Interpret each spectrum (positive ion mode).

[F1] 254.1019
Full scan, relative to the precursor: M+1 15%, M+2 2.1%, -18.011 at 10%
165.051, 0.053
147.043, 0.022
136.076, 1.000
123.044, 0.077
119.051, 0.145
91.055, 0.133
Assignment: Tentatively N-Lactoyl-tyrosine (N-Lac-Tyr), CC(O)C(=O)NC(Cc1ccc(O)cc1)C(=O)O (C12H15NO5, [M+H]+). Class: Carboxylic acids and derivatives. Retention time: 225 s.
Peaks:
91.055 C7H7+ (C5H9NO5 lost)
123.044 C7H7O2+ (C5H9NO3 lost)
136.076 C8H10NO+ (C4H6O4 lost)
Chance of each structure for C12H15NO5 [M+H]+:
N-Lactoyl-tyrosine (N-Lac-Tyr), CC(O)C(=O)NC(Cc1ccc(O)cc1)C(=O)O (0.67)
something else (0.33)

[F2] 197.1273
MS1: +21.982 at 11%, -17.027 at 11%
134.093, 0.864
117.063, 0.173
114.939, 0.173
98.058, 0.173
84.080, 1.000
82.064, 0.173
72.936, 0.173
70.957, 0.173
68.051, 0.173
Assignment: The ion is C10H17N2O2+. A better scan would help confirm this. Some main peaks are unassigned, so the spectrum may be mixed. Retention time: 224 s.

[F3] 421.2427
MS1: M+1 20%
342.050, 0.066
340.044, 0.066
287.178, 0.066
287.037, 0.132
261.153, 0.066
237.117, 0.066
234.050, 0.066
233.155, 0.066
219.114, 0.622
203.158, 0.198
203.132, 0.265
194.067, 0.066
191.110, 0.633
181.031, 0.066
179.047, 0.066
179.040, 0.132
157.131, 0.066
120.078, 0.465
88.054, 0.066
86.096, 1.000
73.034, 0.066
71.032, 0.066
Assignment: Ion formula probably C21H33N4O5+. A better scan would help confirm this. Retention time: 224 s.
Peaks:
86.096 C5H12N+
233.155 C15H21O2+ (C6H12N4O3 lost)
234.050 C10H8N3O4+ (C11H25NO lost)
237.117 C7H17N4O5+ (C14H16 lost)
261.153 C10H21N4O4+ (C11H12O lost)

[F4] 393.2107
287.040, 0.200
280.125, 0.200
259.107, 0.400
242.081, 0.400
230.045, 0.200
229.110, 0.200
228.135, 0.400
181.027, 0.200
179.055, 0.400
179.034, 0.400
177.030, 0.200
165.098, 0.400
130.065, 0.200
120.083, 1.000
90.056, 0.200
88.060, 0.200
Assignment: Fragments with one fitting formula: 130.065 C9H8N+, 90.056 C3H8NO2+. No formula scored well. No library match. The spectrum may be mixed. Retention time: 224 s.

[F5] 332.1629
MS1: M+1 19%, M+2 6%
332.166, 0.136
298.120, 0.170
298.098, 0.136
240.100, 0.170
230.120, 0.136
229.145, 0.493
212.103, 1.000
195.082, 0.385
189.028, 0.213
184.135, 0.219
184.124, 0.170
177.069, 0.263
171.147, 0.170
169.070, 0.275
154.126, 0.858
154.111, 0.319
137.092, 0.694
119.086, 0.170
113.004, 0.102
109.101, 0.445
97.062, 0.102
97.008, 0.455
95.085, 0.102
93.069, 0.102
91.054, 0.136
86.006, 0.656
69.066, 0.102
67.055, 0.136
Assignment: Fragments with one fitting formula: 119.086 C9H11+, 67.055 C5H7+. No formula scored well. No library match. Retention time: 223 s.

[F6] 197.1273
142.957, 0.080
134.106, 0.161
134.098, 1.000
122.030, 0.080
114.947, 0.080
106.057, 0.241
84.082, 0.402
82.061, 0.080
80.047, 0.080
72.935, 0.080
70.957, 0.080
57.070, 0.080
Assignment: The ion is C10H17N2O2+. A better scan would help confirm this. Retention time: 225 s.

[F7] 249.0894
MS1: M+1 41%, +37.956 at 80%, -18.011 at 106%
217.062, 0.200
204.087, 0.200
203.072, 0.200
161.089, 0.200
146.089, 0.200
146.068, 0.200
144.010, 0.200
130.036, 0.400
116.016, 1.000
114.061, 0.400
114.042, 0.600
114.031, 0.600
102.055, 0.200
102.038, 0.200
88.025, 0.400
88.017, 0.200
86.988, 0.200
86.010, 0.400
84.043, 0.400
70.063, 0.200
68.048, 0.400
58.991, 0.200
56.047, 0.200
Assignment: Neutral losses: CH4O to 217.062. Fragments with one fitting formula: 102.055 C4H8NO2+. No formula scored well. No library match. Retention time: 223 s.

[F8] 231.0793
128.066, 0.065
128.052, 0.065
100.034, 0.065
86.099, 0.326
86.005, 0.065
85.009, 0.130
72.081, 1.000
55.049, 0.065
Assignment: Ion formula probably C9H15N2O3S+. Another ion of the same compound would help confirm this. The spectrum may be mixed. Retention time: 225 s.
Peaks:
72.081 C4H10N+ (C5H5NO3S lost)
85.009 C4H5S+ (C5H10N2O3 lost)
86.005 C3H4NS+ (C6H11NO3 lost)
128.052 C6H10NS+ (C3H5NO3 lost)

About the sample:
Organism or sample type: Homo sapiens
Mass spectrometer: ABI Sciex 6600 TripleTOF
Run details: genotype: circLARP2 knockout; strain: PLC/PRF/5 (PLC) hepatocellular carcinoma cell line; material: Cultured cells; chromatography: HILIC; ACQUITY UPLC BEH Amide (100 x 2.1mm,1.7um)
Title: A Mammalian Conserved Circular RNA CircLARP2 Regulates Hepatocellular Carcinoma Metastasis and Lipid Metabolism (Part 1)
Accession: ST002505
